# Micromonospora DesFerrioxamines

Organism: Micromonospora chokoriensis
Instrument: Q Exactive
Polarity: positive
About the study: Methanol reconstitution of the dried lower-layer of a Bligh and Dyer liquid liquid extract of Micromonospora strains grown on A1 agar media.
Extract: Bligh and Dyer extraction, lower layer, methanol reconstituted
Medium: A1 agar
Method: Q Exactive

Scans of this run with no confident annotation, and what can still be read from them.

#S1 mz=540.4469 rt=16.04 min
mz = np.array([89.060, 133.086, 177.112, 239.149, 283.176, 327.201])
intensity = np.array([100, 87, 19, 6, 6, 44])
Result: [M+NH4]+ of C28H58O8; a weak lead is CCCCCCCCCCCCCCOCCOCCOCCOCCOCCOCCOCCO or something close to it. Likely class: Organooxygen compounds.
Ranked candidates for C28H58O8 [M+NH4]+: 0.60 CCCCCCCCCCCCCCOCCOCCOCCOCCOCCOCCOCCO; 0.40 none of these
Fragment ions: 239.149 C10H23O6+; 283.176 C12H27O7+; 327.201 C14H31O8+

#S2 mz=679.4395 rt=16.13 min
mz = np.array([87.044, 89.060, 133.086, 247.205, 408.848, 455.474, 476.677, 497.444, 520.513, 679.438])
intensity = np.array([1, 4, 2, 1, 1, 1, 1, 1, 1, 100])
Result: Small ions: 89.060 C4H9O2+, 87.044 C4H7O2+. Possible markers: 89.060 (polyethylene glycol unit).

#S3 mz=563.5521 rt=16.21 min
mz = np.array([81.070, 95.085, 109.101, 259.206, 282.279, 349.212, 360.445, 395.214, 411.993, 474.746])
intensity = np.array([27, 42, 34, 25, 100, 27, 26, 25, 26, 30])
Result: Possibly a dimer of the ion at 282.279. Small ions: 109.101 C8H13+, 95.085 C7H11+, 81.070 C6H9+. Tentative formulas, best first: C36H71N2O2+, score 0.18.

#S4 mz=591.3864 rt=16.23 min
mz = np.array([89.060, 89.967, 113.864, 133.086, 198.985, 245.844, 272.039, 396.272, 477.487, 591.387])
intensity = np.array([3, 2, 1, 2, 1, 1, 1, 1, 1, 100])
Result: Tentative composition C34H55O8+. A better scan would help confirm this.

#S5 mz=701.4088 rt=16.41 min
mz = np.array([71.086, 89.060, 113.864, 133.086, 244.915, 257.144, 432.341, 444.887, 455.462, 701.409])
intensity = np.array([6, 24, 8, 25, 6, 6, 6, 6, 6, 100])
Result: Tentative composition C42H63KO4P+. This ion alone may not settle the call.

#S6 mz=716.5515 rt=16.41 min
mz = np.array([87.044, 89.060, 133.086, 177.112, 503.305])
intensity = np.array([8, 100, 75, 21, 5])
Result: C36H78NO12+; most likely C36H74O12 as [M+NH4]+. No structure assigned. Likely class: Organooxygen compounds.
Ranked candidates for C36H74O12 [M+NH4]+: 0.46 CCCCCCCCCCCCCCOCCOCCOCCOCCOCCOCCOCCOCCOCCOCCOCCO; 0.54 none of these
Fragment ions: 87.044 C4H7O2+; 89.060 C4H9O2+; 133.086 C6H13O3+; 177.112 C8H17O4+; 503.305 C22H47O12+

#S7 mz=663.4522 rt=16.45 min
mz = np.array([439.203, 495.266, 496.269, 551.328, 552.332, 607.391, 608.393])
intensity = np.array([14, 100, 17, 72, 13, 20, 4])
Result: [M+H]+ of C42H63O4P, probably Tris(2,4-di-tert-butylphenyl)phosphate, CC(C)(C)c1ccc(OP(=O)(Oc2ccc(C(C)(C)C)cc2C(C)(C)C)Oc2ccc(C(C)(C)C)cc2C(C)(C)C)c(C(C)(C)C)c1. Likely class: Organic phosphoric acids and derivatives.
Ranked candidates for C42H63O4P [M+H]+: 0.84 Tris(2,4-di-tert-butylphenyl)phosphate, CC(C)(C)c1ccc(OP(=O)(Oc2ccc(C(C)(C)C)cc2C(C)(C)C)Oc2ccc(C(C)(C)C)cc2C(C)(C)C)c(C(C)(C)C)c1; 0.16 none of these
Fragment ions: 439.203 C26H32O4P+; 495.266 C30H40O4P+; 551.328 C34H48O4P+; 607.391 C38H56O4P+ loss of C4H8

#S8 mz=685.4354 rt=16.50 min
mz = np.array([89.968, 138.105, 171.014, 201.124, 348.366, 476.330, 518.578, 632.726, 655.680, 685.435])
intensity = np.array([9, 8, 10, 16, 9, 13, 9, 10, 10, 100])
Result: Composition C42H63NaO4P+; not identified further. This ion alone may not settle the call.

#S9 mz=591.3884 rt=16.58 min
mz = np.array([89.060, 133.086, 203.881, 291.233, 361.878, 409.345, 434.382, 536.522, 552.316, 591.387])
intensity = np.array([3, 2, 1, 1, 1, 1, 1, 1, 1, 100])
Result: Tentative composition C34H55O8+.
Fragment ions: 291.233 C19H31O2+; 409.345 C29H45O+; 591.387 C34H55O8+ precursor

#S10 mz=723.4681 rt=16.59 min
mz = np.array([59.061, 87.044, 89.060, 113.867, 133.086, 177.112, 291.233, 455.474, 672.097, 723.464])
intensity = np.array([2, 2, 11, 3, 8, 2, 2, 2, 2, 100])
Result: Small ions: 133.086 C6H13O3+, 89.060 C4H9O2+, 87.044 C4H7O2+, 59.061 C2H7N2+. Possible markers: 133.086 (polyethylene glycol unit), 89.060 (polyethylene glycol unit).

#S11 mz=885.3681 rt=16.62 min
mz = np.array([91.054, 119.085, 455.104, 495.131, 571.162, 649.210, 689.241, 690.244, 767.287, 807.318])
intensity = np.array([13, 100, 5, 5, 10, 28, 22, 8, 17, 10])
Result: Small ions: 119.085 C9H11+, 91.054 C7H7+.

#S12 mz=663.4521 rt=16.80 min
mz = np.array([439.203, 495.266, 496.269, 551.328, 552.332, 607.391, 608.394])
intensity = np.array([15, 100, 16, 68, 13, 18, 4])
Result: [M+H]+ of C42H63O4P, probably Tris(2,4-di-tert-butylphenyl)phosphate, CC(C)(C)c1ccc(OP(=O)(Oc2ccc(C(C)(C)C)cc2C(C)(C)C)Oc2ccc(C(C)(C)C)cc2C(C)(C)C)c(C(C)(C)C)c1. Likely class: Organic phosphoric acids and derivatives.
Ranked candidates for C42H63O4P [M+H]+: 0.83 Tris(2,4-di-tert-butylphenyl)phosphate, CC(C)(C)c1ccc(OP(=O)(Oc2ccc(C(C)(C)C)cc2C(C)(C)C)Oc2ccc(C(C)(C)C)cc2C(C)(C)C)c(C(C)(C)C)c1; 0.17 none of these
Fragment ions: 439.203 C26H32O4P+; 495.266 C30H40O4P+; 551.328 C34H48O4P+; 607.391 C38H56O4P+ loss of C4H8

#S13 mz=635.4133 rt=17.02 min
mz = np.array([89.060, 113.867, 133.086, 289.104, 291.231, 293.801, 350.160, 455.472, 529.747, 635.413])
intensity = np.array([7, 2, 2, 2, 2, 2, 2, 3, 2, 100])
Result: Small ions: 133.086 C6H13O3+, 89.060 C4H9O2+. Possible markers: 133.086 (polyethylene glycol unit), 89.060 (polyethylene glycol unit).

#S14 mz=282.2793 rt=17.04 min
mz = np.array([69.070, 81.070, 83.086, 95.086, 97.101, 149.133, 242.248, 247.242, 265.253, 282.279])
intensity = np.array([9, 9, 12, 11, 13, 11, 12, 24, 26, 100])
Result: Tentatively the lipid FA 18:1 amide (C18H35NO, [M+H]+).
Fragment ions: 69.070 C5H9+; 81.070 C6H9+; 83.086 C6H11+; 95.086 C7H11+; 97.101 C7H13+; 149.133 C11H17+; 242.248 C15H32NO+ loss of C3H4; 247.242 C18H31+ loss of H2O + NH3; 265.253 C18H33O+ loss of NH3; 282.279 C18H36NO+ precursor

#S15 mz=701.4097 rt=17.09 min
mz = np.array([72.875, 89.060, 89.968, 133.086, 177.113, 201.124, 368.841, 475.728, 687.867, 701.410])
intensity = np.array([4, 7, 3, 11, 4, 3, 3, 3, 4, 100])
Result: Tentative composition C42H63KO4P+. This ion alone may not settle the call.
